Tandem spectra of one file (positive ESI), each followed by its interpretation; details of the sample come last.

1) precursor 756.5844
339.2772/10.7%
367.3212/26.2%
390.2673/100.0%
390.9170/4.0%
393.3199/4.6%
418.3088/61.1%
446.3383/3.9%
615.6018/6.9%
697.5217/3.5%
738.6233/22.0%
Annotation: Ion formula probably C43H83NO7P+. This scan alone may not settle the call. Observed at 52.9 min.

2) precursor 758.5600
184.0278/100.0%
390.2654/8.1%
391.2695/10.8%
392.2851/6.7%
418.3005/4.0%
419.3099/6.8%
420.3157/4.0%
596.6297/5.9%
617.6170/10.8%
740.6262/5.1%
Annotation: Candidate ion formulas, none certain: C40H82NNaO8P+ (82% of fragment height). Observed at 52.9 min.

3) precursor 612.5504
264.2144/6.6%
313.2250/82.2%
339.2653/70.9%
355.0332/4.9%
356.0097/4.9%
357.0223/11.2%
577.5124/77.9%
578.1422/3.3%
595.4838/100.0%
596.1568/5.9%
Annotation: Ion formula probably C37H74NO5+. Observed at 53.2 min.

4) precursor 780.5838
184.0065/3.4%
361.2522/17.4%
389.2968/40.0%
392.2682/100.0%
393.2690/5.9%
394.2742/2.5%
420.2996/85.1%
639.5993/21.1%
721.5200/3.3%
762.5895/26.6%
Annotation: Ion formula probably C45H83NO7P+. Observed at 53.3 min.

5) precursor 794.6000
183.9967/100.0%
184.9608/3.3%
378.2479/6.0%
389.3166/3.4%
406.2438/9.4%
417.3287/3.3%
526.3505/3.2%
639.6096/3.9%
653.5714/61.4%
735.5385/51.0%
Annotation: Ion formula probably C46H85NO7P+. This scan alone may not settle the call. Observed at 53.6 min.

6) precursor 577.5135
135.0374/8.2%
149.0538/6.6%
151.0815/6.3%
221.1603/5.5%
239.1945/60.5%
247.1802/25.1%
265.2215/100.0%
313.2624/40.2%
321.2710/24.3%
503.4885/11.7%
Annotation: The ion is C37H69O4+. This scan alone may not settle the call. Observed at 53.6 min.

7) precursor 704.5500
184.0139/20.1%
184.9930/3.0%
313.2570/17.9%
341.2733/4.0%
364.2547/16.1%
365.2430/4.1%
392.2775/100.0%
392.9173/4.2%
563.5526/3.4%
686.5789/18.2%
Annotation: Ion formula probably C39H79NO7P+. This scan alone may not settle the call. Observed at 53.6 min.

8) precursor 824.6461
184.0150/100.0% C7H7NO3P+
184.8786/2.4%
683.6041/10.7% C42H84O4P+
764.6778/2.2%
765.5713/2.7%
824.6532/6.5% C48H91NO7P+ (precursor)
Annotation: A weak lead: PC 40:2, C48H92NO8P, [M+H-H2O]+. Observed at 53.7 min.

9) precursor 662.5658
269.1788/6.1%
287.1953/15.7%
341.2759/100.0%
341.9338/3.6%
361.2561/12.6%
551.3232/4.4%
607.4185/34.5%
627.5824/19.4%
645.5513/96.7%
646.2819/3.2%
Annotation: Ion formula probably C41H76NO5+. This scan alone may not settle the call. Some main peaks are unassigned, so the spectrum may be mixed. Observed at 53.9 min.

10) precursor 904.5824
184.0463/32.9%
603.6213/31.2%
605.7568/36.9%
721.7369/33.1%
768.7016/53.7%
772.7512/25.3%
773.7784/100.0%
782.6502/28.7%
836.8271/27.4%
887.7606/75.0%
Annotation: Ion formula probably C47H87NO13P+. Some main peaks are unassigned, so the spectrum may be mixed. Observed at 54.0 min.

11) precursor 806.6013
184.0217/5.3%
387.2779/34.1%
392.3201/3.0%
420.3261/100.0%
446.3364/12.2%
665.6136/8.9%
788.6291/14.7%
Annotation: Ion formula probably C47H85NO7P+. This scan alone may not settle the call. Observed at 54.1 min.

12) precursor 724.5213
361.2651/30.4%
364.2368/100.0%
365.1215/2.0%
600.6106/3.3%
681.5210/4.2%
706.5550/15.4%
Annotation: Ion formula probably C41H75NO7P+. This scan alone may not settle the call. Observed at 54.2 min.

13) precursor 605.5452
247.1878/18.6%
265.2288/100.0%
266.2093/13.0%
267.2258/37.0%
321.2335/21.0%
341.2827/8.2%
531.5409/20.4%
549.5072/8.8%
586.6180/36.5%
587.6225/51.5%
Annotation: Ion formula probably C39H73O4+. Observed at 54.5 min.

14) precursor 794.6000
184.0150/100.0% C7H7NO3P+
264.1937/12.7% C16H26NO2+
265.2052/7.6%
389.2827/8.6%
406.2902/25.2%
613.6357/29.7%
614.6314/17.0%
631.6485/7.5%
653.5725/80.7%
735.5381/41.1%
Annotation: Ion formula probably C46H85NO7P+. Observed at 54.6 min.

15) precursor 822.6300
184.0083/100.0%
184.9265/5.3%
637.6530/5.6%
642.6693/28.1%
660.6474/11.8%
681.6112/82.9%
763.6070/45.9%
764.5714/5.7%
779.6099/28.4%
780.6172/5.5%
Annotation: Ion formula probably C48H89NO7P+. This scan alone may not settle the call. Observed at 54.6 min.

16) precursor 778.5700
184.0095/4.2%
387.2703/40.4%
390.2715/5.7%
392.2771/100.0% C23H38NO4+
393.2676/5.5%
418.2870/5.5%
637.5626/16.2% C40H78O3P+
654.6538/6.9%
735.5637/6.1% C44H80O6P+ loss of HNCO
760.5808/17.5%
Annotation: Ion formula probably C45H81NO7P+. This scan alone may not settle the call. Observed at 54.7 min.

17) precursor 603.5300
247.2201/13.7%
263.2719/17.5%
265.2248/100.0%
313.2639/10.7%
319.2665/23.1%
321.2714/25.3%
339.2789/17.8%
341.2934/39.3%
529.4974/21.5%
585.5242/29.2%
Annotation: Ion formula probably C39H71O4+. Observed at 54.9 min.

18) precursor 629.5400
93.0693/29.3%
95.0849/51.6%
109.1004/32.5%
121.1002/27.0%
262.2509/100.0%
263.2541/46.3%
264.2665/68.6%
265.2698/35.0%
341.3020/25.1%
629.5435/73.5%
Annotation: Candidate ion formulas, none certain: C36H73N2O6+ (88% of fragment height). By mass alone: 121.1002 C9H13+, 109.1004 C8H13+, 95.0849 C7H11+, 93.0693 C7H9+. Observed at 55.0 min.

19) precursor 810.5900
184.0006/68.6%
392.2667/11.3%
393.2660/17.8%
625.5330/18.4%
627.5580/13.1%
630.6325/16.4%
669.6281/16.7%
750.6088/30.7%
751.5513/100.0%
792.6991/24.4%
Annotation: Ion formula probably C46H85NO8P+. This scan alone may not settle the call. Observed at 55.3 min.

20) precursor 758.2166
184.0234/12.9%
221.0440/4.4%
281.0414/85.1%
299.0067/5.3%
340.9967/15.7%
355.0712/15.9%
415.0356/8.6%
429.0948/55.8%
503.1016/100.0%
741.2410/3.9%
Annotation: Reads as siloxane background ion. This scan alone may not settle the call. Observed at 55.3 min.

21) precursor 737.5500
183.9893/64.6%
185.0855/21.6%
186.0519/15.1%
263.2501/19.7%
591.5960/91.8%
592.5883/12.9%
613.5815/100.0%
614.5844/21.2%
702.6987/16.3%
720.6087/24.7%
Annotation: Ion formula probably C42H78N2O6P+. This scan alone may not settle the call. Observed at 55.5 min.

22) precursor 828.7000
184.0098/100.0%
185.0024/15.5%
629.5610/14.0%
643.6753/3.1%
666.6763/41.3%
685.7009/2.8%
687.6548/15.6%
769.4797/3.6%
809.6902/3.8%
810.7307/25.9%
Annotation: Ion formula probably C52H94NO6+. This scan alone may not settle the call. Some main peaks are unassigned, so the spectrum may be mixed. Observed at 55.6 min.

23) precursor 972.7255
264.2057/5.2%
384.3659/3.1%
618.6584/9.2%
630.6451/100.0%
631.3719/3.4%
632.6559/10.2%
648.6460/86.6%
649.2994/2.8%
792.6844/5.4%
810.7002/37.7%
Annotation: Ion formula probably C54H102NO13+. This scan alone may not settle the call. Observed at 55.7 min.

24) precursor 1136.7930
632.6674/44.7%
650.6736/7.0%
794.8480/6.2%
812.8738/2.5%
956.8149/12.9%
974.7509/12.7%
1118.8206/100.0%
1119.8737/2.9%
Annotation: Ion formula probably C60H114NO18+. This scan alone may not settle the call. Some main peaks are unassigned, so the spectrum may be mixed. Observed at 55.7 min.

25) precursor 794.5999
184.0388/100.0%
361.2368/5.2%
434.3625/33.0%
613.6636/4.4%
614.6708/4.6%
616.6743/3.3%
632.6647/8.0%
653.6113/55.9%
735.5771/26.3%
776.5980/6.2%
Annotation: Ion formula probably C46H85NO7P+. This scan alone may not settle the call. Observed at 55.7 min.

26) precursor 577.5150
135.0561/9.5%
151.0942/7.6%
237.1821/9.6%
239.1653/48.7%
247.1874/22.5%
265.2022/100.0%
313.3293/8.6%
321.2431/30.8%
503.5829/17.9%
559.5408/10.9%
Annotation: Ion formula probably C37H69O4+. This scan alone may not settle the call. Observed at 55.8 min.

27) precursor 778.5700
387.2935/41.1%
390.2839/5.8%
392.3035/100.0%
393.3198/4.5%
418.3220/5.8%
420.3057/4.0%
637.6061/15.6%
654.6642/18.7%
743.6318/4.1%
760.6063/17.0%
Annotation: The ion is C45H81NO7P+. Class: Glycerophospholipids. This scan alone may not settle the call. Observed at 55.9 min.

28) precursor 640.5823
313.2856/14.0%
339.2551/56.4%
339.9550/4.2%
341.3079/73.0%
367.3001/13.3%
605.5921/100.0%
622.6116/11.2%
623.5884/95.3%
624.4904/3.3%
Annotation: The ion is C39H78NO5+. This scan alone may not settle the call. Observed at 56.9 min.

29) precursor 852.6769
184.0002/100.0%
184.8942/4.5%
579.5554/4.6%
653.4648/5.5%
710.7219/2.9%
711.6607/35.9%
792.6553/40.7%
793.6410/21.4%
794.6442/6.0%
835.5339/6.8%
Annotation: Ion formula probably C50H95NO7P+. This scan alone may not settle the call. Observed at 57.0 min.

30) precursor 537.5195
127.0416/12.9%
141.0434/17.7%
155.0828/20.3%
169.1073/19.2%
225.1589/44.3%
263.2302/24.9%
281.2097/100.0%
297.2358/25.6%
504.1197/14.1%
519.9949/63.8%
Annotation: By mass alone: 169.1073 C7H13N4O+, 141.0434 C9H5N2+. Observed at 57.0 min.

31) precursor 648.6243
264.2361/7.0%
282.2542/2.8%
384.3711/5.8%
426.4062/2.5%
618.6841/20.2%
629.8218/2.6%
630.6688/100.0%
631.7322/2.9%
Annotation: The ion is C42H82NO3+. This scan alone may not settle the call. Some main peaks are unassigned, so the spectrum may be mixed. Observed at 57.1 min.

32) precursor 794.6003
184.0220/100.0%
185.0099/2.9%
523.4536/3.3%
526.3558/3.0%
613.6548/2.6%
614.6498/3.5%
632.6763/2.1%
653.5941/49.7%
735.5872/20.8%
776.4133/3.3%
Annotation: Ion formula probably C46H85NO7P+. This scan alone may not settle the call. Some main peaks are unassigned, so the spectrum may be mixed. Observed at 57.2 min.

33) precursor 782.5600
184.0308/39.8%
392.3034/8.2%
420.3236/7.9% C29H42NO+
599.5436/17.0%
602.6401/8.0%
641.6369/14.5%
723.5286/100.0% C42H76O7P+ loss of H6NNaO
724.5833/4.7%
739.6686/6.5%
764.6587/5.1%
Annotation: Ion formula probably C42H82NNaO8P+. This scan alone may not settle the call. Observed at 57.3 min.

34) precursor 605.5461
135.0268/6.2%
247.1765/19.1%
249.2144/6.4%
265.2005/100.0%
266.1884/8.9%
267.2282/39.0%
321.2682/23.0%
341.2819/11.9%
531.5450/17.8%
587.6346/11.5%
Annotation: Ion formula probably C39H73O4+. This scan alone may not settle the call. Observed at 57.6 min.

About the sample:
Organism or sample type: Homo sapiens
Acquired on: LTQ Orbitrap Velos
Preparation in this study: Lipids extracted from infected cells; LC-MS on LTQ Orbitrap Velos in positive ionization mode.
This injection: strain: 2B4; dose: MOI 5; time: 48 h post-infection; treatment: icSARS-CoV delta ORF6 mutant infection; material: cells; method: lipidomics, positive ionization, LTQ Orbitrap Velos
Project: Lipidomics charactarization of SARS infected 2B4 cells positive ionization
Tags: proteomics
